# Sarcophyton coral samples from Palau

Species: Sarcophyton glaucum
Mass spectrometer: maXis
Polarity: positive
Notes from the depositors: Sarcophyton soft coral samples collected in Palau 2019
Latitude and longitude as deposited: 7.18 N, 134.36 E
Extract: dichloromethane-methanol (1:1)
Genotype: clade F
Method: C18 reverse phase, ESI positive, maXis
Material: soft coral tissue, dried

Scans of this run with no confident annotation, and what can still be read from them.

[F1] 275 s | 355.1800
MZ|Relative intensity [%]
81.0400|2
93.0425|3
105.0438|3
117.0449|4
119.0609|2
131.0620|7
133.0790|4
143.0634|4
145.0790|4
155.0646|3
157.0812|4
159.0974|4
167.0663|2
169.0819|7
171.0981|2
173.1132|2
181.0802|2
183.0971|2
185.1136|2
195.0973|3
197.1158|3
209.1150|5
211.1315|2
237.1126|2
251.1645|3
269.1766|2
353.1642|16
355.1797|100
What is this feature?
By mass alone: 119.0609 C7H7N2+, 117.0449 C7H5N2+. No confident formula. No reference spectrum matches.

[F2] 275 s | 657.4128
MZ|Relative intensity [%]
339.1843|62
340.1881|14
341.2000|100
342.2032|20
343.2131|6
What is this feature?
Candidate ion formulas, none certain: C37H57N2O8+ 0.22. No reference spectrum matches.

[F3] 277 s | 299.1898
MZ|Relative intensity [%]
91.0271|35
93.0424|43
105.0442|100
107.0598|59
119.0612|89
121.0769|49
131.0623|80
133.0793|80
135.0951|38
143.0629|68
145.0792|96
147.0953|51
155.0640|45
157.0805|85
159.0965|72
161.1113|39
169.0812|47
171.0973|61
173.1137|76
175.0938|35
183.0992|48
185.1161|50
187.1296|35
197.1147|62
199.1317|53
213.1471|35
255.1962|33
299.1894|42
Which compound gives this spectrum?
By mass alone: 107.0598 C6H7N2+. No confident formula. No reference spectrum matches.

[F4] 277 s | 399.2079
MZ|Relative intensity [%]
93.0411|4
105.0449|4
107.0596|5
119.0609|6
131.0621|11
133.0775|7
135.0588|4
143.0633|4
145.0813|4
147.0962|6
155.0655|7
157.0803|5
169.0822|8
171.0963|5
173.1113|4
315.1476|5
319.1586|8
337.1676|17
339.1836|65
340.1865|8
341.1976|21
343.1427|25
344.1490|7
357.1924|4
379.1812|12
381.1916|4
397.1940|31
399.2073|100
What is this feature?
By mass alone: 119.0609 C7H7N2+, 105.0449 C6H5N2+. No confident formula. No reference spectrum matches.

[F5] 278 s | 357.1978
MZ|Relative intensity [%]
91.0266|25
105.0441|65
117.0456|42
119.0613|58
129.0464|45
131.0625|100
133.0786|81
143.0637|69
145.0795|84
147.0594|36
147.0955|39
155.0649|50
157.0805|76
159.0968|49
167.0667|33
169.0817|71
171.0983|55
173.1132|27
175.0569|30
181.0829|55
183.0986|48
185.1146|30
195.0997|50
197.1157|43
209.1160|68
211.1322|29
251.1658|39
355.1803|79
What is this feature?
By mass alone: 105.0441 C6H5N2+. No confident formula. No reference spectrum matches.

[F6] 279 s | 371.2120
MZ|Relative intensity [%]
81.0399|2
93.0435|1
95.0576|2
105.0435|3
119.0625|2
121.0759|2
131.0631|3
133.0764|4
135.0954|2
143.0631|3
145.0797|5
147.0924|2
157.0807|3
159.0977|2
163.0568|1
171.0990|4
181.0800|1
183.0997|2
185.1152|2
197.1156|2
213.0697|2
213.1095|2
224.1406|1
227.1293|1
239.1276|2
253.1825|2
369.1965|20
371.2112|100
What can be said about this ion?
By mass alone: 121.0759 C7H9N2+. Candidate ion formulas, none certain: C25H27N2O+ 0.37. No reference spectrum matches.

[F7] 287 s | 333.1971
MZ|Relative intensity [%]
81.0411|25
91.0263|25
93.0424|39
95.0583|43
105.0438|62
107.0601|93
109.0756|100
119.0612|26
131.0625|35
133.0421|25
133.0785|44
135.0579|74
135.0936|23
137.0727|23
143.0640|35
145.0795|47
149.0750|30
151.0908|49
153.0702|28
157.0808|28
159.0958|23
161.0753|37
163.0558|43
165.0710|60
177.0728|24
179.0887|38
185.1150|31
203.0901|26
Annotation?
By mass alone: 109.0756 C6H9N2+, 107.0601 C6H7N2+. No confident formula. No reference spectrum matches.

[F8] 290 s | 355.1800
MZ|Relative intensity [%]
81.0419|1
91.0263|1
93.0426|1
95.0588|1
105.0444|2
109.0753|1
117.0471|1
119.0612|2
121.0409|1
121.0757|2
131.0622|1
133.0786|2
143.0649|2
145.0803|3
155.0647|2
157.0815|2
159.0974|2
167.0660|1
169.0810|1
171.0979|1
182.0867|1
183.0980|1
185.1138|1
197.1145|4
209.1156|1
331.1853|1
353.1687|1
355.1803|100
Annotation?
By mass alone: 121.0757 C7H9N2+, 105.0444 C6H5N2+. No confident formula. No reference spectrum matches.
